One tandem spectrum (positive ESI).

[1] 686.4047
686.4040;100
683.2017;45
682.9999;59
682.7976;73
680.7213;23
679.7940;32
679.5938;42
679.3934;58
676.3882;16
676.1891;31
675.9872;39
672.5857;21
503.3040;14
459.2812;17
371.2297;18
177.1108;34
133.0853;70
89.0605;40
Small ions: 89.0605 C4H9O2+. Often a marker: 89.0605 (polyethylene glycol unit); isomers are possible. Retention 0.3 min.

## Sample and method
Source: Rattus norvegicus
Strain: low capacity runner (LCR)
Treatment: untrained control
Time: 126 week of age
Sex: Male
Material: plasma
Method: RP LC-QTOF
Study: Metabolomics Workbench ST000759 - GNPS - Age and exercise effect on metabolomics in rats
